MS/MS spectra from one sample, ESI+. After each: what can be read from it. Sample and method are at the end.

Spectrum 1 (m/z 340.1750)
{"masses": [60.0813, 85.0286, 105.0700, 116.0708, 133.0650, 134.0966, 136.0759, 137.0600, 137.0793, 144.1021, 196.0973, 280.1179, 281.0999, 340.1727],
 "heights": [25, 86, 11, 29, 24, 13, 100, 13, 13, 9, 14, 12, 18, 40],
 "ion": ["C3H10N+", "C4H5O2+", "C8H9+", "C5H10NO2+", "C9H9O+", "C9H12N+", "C8H10NO+", "C8H9O2+", "", "C7H14NO2+", "C10H14NO3+", "C14H18NO5+ loss of C3H8O", "", "C17H26NO6+ precursor"]}
Result: Likely formula C17H25NO6 ([M+H]+, ion C17H26NO6+). Class: Fatty Acyls. Confidence 0.83. Eluted at 137 s.

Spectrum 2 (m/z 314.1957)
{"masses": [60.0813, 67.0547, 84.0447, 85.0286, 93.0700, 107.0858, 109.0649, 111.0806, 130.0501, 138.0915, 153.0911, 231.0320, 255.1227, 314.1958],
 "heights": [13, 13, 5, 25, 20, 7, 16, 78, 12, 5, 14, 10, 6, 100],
 "ion": ["C3H10N+", "C5H7+", "C4H6NO+", "C4H5O2+", "C7H9+", "C8H11+", "C7H9O+", "C7H11O+", "C5H8NO3+", "C8H12NO+", "C9H13O2+", "", "C13H19O5+ loss of C3H9N", "C16H28NO5+ precursor"]}
Result: Best ion formula, uncertain: C16H28NO5+. This scan alone may not settle the call. Confidence 0.70. Eluted at 137 s.

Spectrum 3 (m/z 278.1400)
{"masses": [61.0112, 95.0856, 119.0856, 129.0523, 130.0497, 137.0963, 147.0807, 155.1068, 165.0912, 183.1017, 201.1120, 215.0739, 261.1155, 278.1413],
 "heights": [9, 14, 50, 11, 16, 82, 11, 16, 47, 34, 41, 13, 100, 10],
 "ion": ["", "C7H11+", "C9H11+", "", "C5H8NO3+", "C9H13O+", "C10H11O+", "C9H15O2+", "C10H13O2+", "C10H15O3+ loss of C5H5NO", "C10H17O4+ loss of C5H3N", "", "", "C15H20NO4+ precursor"]}
Result: Likely formula C15H19NO4 ([M+H]+, ion C15H20NO4+). This scan alone may not settle the call. Confidence 0.78. Eluted at 138 s.

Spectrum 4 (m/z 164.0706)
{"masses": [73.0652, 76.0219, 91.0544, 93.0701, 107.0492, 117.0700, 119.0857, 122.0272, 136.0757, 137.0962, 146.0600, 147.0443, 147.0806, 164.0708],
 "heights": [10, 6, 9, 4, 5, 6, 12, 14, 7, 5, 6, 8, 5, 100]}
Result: Best ion formula, uncertain: C9H10NO2+. Eluted at 139 s.

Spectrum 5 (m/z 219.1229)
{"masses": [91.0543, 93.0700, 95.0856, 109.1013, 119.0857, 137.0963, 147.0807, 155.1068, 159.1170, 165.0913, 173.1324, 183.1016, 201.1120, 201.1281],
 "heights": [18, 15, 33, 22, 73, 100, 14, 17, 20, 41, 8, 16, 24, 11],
 "ion": ["C7H7+", "C7H9+", "C7H11+", "C8H13+", "C9H11+", "C9H13O+ loss of CH6O4", "C10H11O+ loss of H8O4", "C9H15O2+ loss of CH2O2 + H2O", "", "C10H13O2+ loss of 3 H2O", "", "C10H15O3+ loss of 2 H2O", "C10H17O4+ loss of H2O", ""]}
Result: [M+H]+ of C10H18O5; a weak lead is 4-hydroxydecanedioic acid, O=C(O)CCCCCC(O)CCC(=O)O or something close to it. Class: Hydroxy acids and derivatives. Confidence 0.67. Eluted at 139 s.
Possible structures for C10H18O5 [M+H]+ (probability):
  Hydroxysebacic acid, O=C(O)CCCCCCC(O)CC(=O)O: 0.30
  4-hydroxydecanedioic acid, O=C(O)CCCCCC(O)CCC(=O)O: 0.05
  5-Hydroxysebacate, O=C(O)CCCCC(O)CCCC(=O)O: 0.05
  2-Hydroxydecanedioic acid, O=C(O)CCCCCCCC(O)C(=O)O: 0.03
  something else: 0.57

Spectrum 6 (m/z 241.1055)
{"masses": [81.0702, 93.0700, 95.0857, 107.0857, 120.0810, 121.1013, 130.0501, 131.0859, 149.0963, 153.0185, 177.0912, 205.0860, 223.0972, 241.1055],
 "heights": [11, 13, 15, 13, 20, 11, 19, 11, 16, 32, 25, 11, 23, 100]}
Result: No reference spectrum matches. Formula: undetermined. Small ions: 149.0963 C10H13O+, 131.0859 C10H11+, 121.1013 C9H13+, 120.0810 C8H10N+, 107.0857 C8H11+, 95.0857 C7H11+, 93.0700 C7H9+, 81.0702 C6H9+. Possible markers: 120.0810 (phenylalanine immonium). Eluted at 139 s.

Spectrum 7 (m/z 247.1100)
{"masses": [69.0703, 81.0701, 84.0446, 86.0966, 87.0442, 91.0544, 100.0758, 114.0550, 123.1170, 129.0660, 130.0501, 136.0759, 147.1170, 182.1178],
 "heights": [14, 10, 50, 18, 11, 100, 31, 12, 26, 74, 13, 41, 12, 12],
 "ion": ["C5H9+", "C6H9+", "C4H6NO+", "", "C4H7O2+", "C7H7+", "C5H10NO+", "C5H8NO2+", "", "C5H9N2O2+", "C5H8NO3+", "C8H10NO+", "C11H15+ loss of C2N2O3", ""]}
Result: Likely formula C13H14N2O3 ([M+H]+, ion C13H15N2O3+). Confidence 0.79. Eluted at 139 s.

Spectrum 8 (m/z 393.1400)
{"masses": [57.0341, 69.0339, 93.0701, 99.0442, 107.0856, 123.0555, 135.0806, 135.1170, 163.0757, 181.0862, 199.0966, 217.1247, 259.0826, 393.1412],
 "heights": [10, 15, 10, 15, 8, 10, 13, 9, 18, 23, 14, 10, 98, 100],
 "ion": ["C3H5O+", "C4H5O+", "C7H9+", "C5H7O2+", "C8H11+", "C6H7N2O+", "C9H11O+", "C10H15+", "C10H11O2+", "C10H13O3+", "C10H15O4+", "", "", "C17H21N4O7+ precursor"]}
Result: Likely formula C17H20N4O7 ([M+H]+, ion C17H21N4O7+). Class: Pteridines and derivatives. Confidence 0.80. Eluted at 140 s.
Possible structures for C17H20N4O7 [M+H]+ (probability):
  Cc1cc2nc3c(=O)[nH]c(=O)nc-3n(CC(O)C(O)C(O)CO)c2cc1CO: 0.06
  Riboflavol, Cc1cc2nc3c(=O)n(O)c(=O)nc-3n(CC(O)C(O)C(O)CO)c2cc1C: 0.05
  Cc1cc2c(nc3c(=O)[nH]c(=O)nc-3n2CC(O)C(O)C(O)CO)c(O)c1C (in silico): 0.03
  something else: 0.86

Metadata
Source: Homo sapiens
Instrument: Q Exactive
Sample: method: C18 positive ESI, Q Exactive; material: urine; clinical group: healthy; extract: methanol
Title: Amerindians UrbanizationGradient
MassIVE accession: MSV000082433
